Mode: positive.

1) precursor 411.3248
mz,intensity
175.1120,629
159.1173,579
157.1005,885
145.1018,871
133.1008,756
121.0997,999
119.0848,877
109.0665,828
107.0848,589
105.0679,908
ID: Ion formula probably C28H43O2+. Observed at 12.9 min.
Peaks:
  m/z 107.0848 C8H11+
  m/z 119.0848 C9H11+
  m/z 145.1018 C11H13+
  m/z 157.1005 C12H13+
  m/z 159.1173 C12H15+
  m/z 175.1120 C12H15O+

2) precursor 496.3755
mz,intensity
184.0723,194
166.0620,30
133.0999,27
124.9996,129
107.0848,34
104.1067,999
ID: Likely the lipid LPC O-17:0 (C25H54NO6P, [M+H]+). Observed at 12.9 min.
Peaks:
  m/z 104.1067 C5H14NO+
  m/z 124.9996 C2H6O4P+
  m/z 184.0723 C5H15NO4P+

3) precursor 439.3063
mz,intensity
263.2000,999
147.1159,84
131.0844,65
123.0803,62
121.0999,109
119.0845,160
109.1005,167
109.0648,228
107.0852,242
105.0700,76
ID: Ion C25H43O6+, likely [M+H]+ of C25H42O6; structure open. Observed at 13.0 min.
Peaks:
  m/z 105.0700 C8H9+
  m/z 107.0852 C8H11+
  m/z 109.0648 C7H9O+
  m/z 109.1005 C8H13+
  m/z 119.0845 C9H11+
  m/z 123.0803 C8H11O+
  m/z 131.0844 C10H11+
  m/z 147.1159 C11H15+
  m/z 263.2000 C17H27O2+
Ranked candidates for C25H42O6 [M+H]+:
  Herboxidiene, COC(C(C)O)C(C)C1OC1(C)CC(C)C=CC=C(C)C1OC(CC(=O)O)CCC1C, p=38%
  COC(C(C)O)C(C)C(O)C(C)=CC(C)C=CC=C(C)C1OC(CC(=O)O)CCC1C, p=4%
  COC1C(C)OC(C)(CC(C)C=CC=C(C)C2OC(CC(=O)O)CCC2C)C(O)C1C, p=3%
  none of these, p=55%

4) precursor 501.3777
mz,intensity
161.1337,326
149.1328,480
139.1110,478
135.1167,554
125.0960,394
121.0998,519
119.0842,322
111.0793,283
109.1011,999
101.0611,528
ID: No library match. No formula scored well. Low-mass fragments fit 149.1328 C11H17+, 135.1167 C10H15+, 109.1011 C8H13+. Observed at 13.0 min.

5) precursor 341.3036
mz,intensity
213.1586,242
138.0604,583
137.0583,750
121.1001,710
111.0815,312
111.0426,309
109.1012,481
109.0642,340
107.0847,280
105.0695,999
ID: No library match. Candidate ion formulas, none certain: C21H41O3+ (score 0.56, explains 68%). Under C21H41O3+: fragment formulas: 111.0426 C6H7O2+, 109.1012 C8H13+, 109.0642 C7H9O+, 107.0847 C8H11+, 105.0695 C8H9+. Observed at 13.0 min.

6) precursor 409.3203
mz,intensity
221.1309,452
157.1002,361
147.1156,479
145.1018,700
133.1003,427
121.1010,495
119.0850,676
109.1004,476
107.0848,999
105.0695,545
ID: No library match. Candidate ion formulas, none certain: C27H41N2O+ (score 0.35, explains 79%). Low-mass fragments fit 145.1018 C11H13+, 119.0850 C9H11+, 105.0695 C8H9+. Observed at 13.0 min.

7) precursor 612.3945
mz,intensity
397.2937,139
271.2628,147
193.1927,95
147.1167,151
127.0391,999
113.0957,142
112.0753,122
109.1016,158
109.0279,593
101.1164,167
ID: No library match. No formula scored well. Low-mass fragments fit 147.1167 C11H15+, 109.1016 C8H13+. Observed at 13.0 min.

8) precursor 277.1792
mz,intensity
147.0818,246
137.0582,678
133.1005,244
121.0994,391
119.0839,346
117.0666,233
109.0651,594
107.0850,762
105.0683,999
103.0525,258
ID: Ion C17H25O3+, likely [M+H]+ of C17H24O3; structure open. Observed at 13.0 min.
Peaks:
  m/z 103.0525 C8H7+
  m/z 105.0683 C8H9+
  m/z 107.0850 C8H11+
  m/z 109.0651 C7H9O+
  m/z 119.0839 C9H11+
  m/z 137.0582 C8H9O2+

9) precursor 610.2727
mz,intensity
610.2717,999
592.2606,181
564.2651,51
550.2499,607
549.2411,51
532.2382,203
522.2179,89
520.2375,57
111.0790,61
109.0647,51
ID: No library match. Candidate ion formulas, none certain: C32H40N3O9+ (score 0.30, explains 93%). Neutral losses: H2O to 592.2606, C2H4O2 to 550.2499. Observed at 13.1 min.

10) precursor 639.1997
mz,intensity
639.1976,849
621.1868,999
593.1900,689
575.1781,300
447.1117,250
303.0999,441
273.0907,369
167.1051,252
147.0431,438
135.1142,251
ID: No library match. Candidate ion formulas, none certain: C32H35N2O10S+ (score 0.19, explains 95%). Neutral losses: H2O to 621.1868, CH2O2 to 593.1900, CH2O2 + H2O to 575.1781. Observed at 13.1 min.

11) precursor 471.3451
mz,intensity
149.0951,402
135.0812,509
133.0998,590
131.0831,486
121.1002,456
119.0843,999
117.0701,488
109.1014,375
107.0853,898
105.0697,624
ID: [M+H]+ of C30H46O4; best candidate, uncertain: enoxolone, CC1(C(=O)O)CCC2(C)CCC3(C)C(=CC(=O)C4C5(C)CCC(O)C(C)(C)C5CCC43C)C2C1. Observed at 13.1 min.
Peaks:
  m/z 105.0697 C8H9+
  m/z 107.0853 C8H11+
  m/z 109.1014 C8H13+
  m/z 117.0701 C9H9+
  m/z 119.0843 C9H11+
  m/z 135.0812 C9H11O+
  m/z 149.0951 C10H13O+
Ranked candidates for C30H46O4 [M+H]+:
  enoxolone, CC1(C(=O)O)CCC2(C)CCC3(C)C(=CC(=O)C4C5(C)CCC(O)C(C)(C)C5CCC43C)C2C1, p=53%
  COC(=O)C1CCC2(C)CCC3(C)C(=CC(=O)C4C5(C)CCC(O)C(C)(C)C5CCC43C)C2C1, p=6%
  Orbifomitellic acid, CC(C)=CCCC(C)C1CCC2(C)C3=C(CCC12C)C1(C)CCC(O)C(C)(C(=O)O)C1CC3=O (in silico), p=5%
  CC1(C(=O)O)CCC2(C)CCC3(C)C(C(=O)C=C4C5(C)CCC(O)C(C)(C)C5CCC43C)C2C1, p=5%
  CC1(C(=O)O)CCC2(C)CCC3(C)C(=CC(=O)C4C5(C)C(O)CCC(C)(C)C5CCC43C)C2C1, p=4%
  none of these, p=27%

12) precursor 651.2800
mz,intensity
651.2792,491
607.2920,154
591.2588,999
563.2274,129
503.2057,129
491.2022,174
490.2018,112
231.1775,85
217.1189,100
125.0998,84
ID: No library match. No formula scored well. Neutral losses: CO2 to 607.2920, C2H4O2 to 591.2588. Observed at 13.1 min.

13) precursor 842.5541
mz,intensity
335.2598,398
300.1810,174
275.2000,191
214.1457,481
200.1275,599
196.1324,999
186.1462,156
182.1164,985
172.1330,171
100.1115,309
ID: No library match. No formula scored well. Low-mass fragments fit 100.1115 C6H14N+. Observed at 13.1 min.

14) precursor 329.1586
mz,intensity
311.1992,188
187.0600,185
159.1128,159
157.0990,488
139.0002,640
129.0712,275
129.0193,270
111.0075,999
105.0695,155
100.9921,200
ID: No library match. No formula scored well. Low-mass fragments fit 111.0075 C5H3O3+, 105.0695 C8H9+. Observed at 13.1 min.

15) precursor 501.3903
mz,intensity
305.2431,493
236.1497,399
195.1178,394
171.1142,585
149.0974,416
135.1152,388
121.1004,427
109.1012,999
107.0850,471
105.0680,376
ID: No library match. No formula scored well. Low-mass fragments fit 109.1012 C8H13+, 107.0850 C8H11+. Observed at 13.1 min.

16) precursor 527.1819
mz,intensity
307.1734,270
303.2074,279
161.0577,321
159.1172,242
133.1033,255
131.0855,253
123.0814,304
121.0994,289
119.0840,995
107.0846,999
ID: Ion formula probably C30H32KO6+. This ion alone may not settle the call. Observed at 13.2 min.
Peaks:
  m/z 107.0846 C8H11+
  m/z 119.0840 C9H11+
  m/z 123.0814 C8H11O+
  m/z 131.0855 C10H11+
  m/z 159.1172 C12H15+
  m/z 161.0577 C10H9O2+
  m/z 303.2074 C23H27+

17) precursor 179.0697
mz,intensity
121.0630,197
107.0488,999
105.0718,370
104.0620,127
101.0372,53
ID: Ion C10H11O3+, likely [M+H]+ of C10H10O3; structure open. Observed at 13.2 min.
Peaks:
  m/z 101.0372 C8H5+
  m/z 107.0488 C7H7O+
  m/z 121.0630 C8H9O+

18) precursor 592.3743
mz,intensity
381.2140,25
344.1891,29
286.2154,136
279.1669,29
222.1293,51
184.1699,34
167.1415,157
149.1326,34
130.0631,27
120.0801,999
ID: Tentatively Beauverolide C, CCCCCCC(C)C1CC(=O)NC(Cc2ccccc2)C(=O)NC(Cc2ccccc2)C(=O)NC(C(C)CC)C(=O)O1 or a related isomer (C35H49N3O5, [M+H]+). Likely class: Peptidomimetics. Observed at 13.2 min.
Peaks:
  m/z 120.0801 C8H10N+
  m/z 167.1415 C11H19O+
  m/z 286.2154 C19H28NO+
Ranked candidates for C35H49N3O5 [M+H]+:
  Beauverolide C, CCCCCCC(C)C1CC(=O)NC(Cc2ccccc2)C(=O)NC(Cc2ccccc2)C(=O)NC(C(C)CC)C(=O)O1, p=35%
  none of these, p=65%

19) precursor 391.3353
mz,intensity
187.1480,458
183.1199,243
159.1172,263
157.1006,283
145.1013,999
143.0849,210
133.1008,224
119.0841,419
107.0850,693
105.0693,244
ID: Ion formula probably C29H43+. This ion alone may not settle the call. Observed at 13.2 min.
Peaks:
  m/z 105.0693 C8H9+
  m/z 107.0850 C8H11+
  m/z 119.0841 C9H11+
  m/z 143.0849 C11H11+
  m/z 145.1013 C11H13+
  m/z 157.1006 C12H13+
  m/z 159.1172 C12H15+
  m/z 187.1480 C14H19+

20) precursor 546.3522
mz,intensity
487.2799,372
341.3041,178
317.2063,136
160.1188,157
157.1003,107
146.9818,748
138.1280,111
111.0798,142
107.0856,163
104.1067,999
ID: Ion C26H54NNaO7P+, likely [M+Na]+ of C26H54NO7P; structure open. Likely class: Glycerophospholipids. Observed at 13.3 min.
Peaks:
  m/z 104.1067 C5H14NO+
  m/z 107.0856 C8H11+
  m/z 111.0798 C7H11O+
  m/z 138.1280 C9H16N+
  m/z 146.9818 C2H5NaO4P+
  m/z 157.1003 C12H13+
  m/z 341.3041 C21H41O3+
  m/z 487.2799 C23H45NaO7P+

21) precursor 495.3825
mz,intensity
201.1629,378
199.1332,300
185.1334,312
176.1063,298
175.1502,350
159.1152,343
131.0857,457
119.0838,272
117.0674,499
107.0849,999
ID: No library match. No formula scored well. Low-mass fragments fit 131.0857 C10H11+, 107.0849 C8H11+. Observed at 13.3 min.

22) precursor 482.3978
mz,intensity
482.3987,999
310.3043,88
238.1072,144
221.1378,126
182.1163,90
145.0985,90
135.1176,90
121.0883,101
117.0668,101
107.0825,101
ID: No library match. No formula scored well. Low-mass fragments fit 135.1176 C10H15+. Observed at 13.4 min.

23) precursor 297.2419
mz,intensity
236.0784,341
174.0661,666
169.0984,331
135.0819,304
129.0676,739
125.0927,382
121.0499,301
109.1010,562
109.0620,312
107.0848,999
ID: Ion formula probably C18H33O3+. Some main peaks are unassigned, so the spectrum may be mixed. Observed at 13.4 min.

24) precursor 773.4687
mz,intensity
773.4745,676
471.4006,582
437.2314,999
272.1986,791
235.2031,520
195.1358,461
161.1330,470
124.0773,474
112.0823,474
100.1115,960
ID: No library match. No formula scored well. Low-mass fragments fit 161.1330 C12H17+, 100.1115 C6H14N+. Observed at 13.4 min.

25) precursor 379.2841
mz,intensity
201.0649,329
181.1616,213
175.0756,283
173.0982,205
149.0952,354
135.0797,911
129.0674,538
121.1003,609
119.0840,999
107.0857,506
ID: Ion C23H39O4+, likely [M+H]+ of C23H38O4; structure open. Observed at 13.4 min.
Peaks:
  m/z 107.0857 C8H11+
  m/z 119.0840 C9H11+
  m/z 135.0797 C9H11O+
  m/z 149.0952 C10H13O+
  m/z 175.0756 C11H11O2+
Ranked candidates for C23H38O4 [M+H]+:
  Trimoprostil, CCCCC(C)(C)C(O)C=CC1C(C)CC(=O)C1CC=CCCCC(=O)O, p=30%
  CCC=CC=CC=CCCCCCCCCC1(C)CC(C)(CC(=O)O)OO1, p=17%
  none of these, p=53%

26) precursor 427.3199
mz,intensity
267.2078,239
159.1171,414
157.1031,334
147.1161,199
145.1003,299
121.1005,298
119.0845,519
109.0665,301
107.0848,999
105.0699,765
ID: Ion formula probably C28H43O3+. This ion alone may not settle the call. Observed at 13.4 min.
Peaks:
  m/z 105.0699 C8H9+
  m/z 107.0848 C8H11+
  m/z 119.0845 C9H11+
  m/z 145.1003 C11H13+
  m/z 147.1161 C11H15+
  m/z 159.1171 C12H15+
  m/z 267.2078 C20H27+

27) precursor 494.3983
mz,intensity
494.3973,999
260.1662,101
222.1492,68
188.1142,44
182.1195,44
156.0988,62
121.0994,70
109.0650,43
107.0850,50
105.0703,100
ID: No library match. No formula scored well. Low-mass fragments fit 107.0850 C8H11+, 105.0703 C8H9+. Observed at 13.5 min.

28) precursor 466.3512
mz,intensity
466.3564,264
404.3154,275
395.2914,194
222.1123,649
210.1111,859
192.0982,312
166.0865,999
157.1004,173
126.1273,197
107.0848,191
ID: Ion formula probably C27H48NO5+. A better scan would help confirm this. Observed at 13.5 min.
Peaks:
  m/z 107.0848 C8H11+
  m/z 126.1273 C8H16N+
  m/z 157.1004 C12H13+
  m/z 166.0865 C9H12NO2+
  m/z 210.1111 C11H16NO3+
  m/z 222.1123 C12H16NO3+
  m/z 395.2914 C27H39O2+
  m/z 404.3154 C25H42NO3+
  m/z 466.3564 precursor

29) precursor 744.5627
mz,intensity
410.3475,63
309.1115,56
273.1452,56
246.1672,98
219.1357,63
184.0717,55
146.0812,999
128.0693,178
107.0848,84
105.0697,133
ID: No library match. Candidate ion formulas, none certain: C41H78NO10+ (score 0.46, explains 92%). Low-mass fragments fit 105.0697 C8H9+. Observed at 13.5 min.

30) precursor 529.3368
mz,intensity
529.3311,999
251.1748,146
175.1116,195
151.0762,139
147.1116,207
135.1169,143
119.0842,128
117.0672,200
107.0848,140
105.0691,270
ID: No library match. No formula scored well. Low-mass fragments fit 147.1116 C6H15N2O2+, 135.1169 C10H15+. Observed at 13.6 min.

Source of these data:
Organism: Oldenlandia diffusa
MS platform: 6545 Q-TOF LC/MS
Preparation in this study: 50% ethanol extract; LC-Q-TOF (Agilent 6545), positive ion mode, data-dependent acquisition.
Extract: 50% ethanol
Material: herbal medicine (traditional Chinese medicine) extract
Data set: TCM BHSSC 50% EtOH extract Positive ion data
